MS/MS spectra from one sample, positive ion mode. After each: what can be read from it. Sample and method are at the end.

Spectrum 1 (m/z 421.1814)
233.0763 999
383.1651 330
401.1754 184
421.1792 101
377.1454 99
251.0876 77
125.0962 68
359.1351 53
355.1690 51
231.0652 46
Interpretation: Precursor loses HF to 401.1754. Fragments with one fitting formula: 125.0962 C8H13O+. Formula: undetermined. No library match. It comes off at 2.9 min.

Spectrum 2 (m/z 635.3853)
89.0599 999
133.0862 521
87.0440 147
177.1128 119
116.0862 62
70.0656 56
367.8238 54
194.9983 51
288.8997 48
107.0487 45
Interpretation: [M+H]+ of C28H58O15, probably HO-PEG14-OH, OCCOCCOCCOCCOCCOCCOCCOCCOCCOCCOCCOCCOCCOCCO. Likely class: Organooxygen compounds. It comes off at 2.9 min.
Candidates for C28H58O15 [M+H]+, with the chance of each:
  81% HO-PEG14-OH, OCCOCCOCCOCCOCCOCCOCCOCCOCCOCCOCCOCCOCCOCCO
  19% other
Annotated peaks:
  87.0440: C4H7O2+
  89.0599: C4H9O2+ (piece *CCOCCO)
  107.0487: C7H7O+
  133.0862: C6H13O3+ (piece *CCOCCOCCO)
  177.1128: C8H17O4+ (piece *CCOCCOCCOCCO)

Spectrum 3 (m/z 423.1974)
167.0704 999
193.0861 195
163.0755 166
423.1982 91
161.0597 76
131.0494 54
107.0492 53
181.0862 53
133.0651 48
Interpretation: Best ion formula, uncertain: C20H32NaO8+. A better scan would help confirm this. It comes off at 2.8 min.
Annotated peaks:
  107.0492: C7H7O+
  131.0494: C9H7O+
  133.0651: C9H9O+
  161.0597: C10H9O2+
  163.0755: C10H11O2+
  167.0704: C9H11O3+
  181.0862: C10H13O3+
  193.0861: C11H13O3+
  423.1982: C20H32NaO8+ precursor

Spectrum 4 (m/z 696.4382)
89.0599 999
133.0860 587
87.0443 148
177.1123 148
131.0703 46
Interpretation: [M+NH4]+ of C30H62O16, probably HO-PEG15-OH, OCCOCCOCCOCCOCCOCCOCCOCCOCCOCCOCCOCCOCCOCCOCCO. Likely class: Organooxygen compounds. It comes off at 2.9 min.
Candidates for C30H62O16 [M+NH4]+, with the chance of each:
  89% HO-PEG15-OH, OCCOCCOCCOCCOCCOCCOCCOCCOCCOCCOCCOCCOCCOCCOCCO
  11% other
Annotated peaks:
  87.0443: C4H7O2+
  89.0599: C4H9O2+ (piece *CCOCCO)
  131.0703: C6H11O3+
  133.0860: C6H13O3+ (piece *CCOCCOCCO)
  177.1123: C8H17O4+ (piece *CCOCCOCCOCCO)

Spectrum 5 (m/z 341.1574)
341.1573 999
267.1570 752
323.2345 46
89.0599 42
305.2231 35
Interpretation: Best ion formula, uncertain: C15H26NaO7+. It comes off at 2.9 min.
Annotated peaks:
  89.0599: C4H9O2+
  267.1570: C13H24NaO4+ (C2H2O3 lost)
  341.1573: C15H26NaO7+ precursor

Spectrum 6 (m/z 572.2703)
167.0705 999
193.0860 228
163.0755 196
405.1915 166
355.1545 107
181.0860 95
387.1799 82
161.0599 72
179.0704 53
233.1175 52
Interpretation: Tentatively Ssioriside, COc1cc(CC(CO)C(COC2OCC(O)C(O)C2O)Cc2cc(OC)c(O)c(OC)c2)cc(OC)c1O or a related isomer (C27H38O12, [M+NH4]+). Likely class: Lignan glycosides. It comes off at 2.9 min.
Candidates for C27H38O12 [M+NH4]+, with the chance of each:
  69% Ssioriside, COc1cc(CC(CO)C(COC2OCC(O)C(O)C2O)Cc2cc(OC)c(O)c(OC)c2)cc(OC)c1O
  31% other
Annotated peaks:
  161.0599: C10H9O2+
  163.0755: C10H11O2+
  167.0705: C9H11O3+
  179.0704: C10H11O3+
  181.0860: C10H13O3+
  193.0860: C11H13O3+
  233.1175: C14H17O3+
  405.1915: C22H29O7+ (C5H13NO5 lost)

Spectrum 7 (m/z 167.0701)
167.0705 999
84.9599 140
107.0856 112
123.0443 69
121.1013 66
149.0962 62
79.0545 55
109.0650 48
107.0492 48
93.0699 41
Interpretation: The ion is C9H11O3+. Possibly formed in the source. It comes off at 2.9 min.
Annotated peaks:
  79.0545: C6H7+ (C3H4O3 lost)
  93.0699: C7H9+ (C2H2O3 lost)
  107.0492: C7H7O+ (C2H4O2 lost)
  109.0650: C7H9O+ (C2H2O2 lost)
  123.0443: C7H7O2+ (C2H4O lost)
  167.0705: C9H11O3+ precursor

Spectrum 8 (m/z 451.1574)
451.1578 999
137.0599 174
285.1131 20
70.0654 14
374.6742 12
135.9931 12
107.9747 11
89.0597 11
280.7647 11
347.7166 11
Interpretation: Best ion formula, uncertain: C20H28NaO10+. A better scan would help confirm this. It comes off at 2.9 min.
Annotated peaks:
  89.0597: C4H9O2+
  137.0599: C8H9O2+
  285.1131: C17H17O4+ (C3H11NaO6 lost)
  451.1578: C20H28NaO10+ precursor

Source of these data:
Species: Homo sapiens
Instrument: Q Exactive
Sample: clinical group: Staphylococcus aureus device infection; time: day 2; method: C18 reverse phase, positive ESI, Q Exactive; extract: ethanol-water (1:1); material: skin swab; treatment: bacteriophage therapy with antibiotics
Study: Bacteriophage
MassIVE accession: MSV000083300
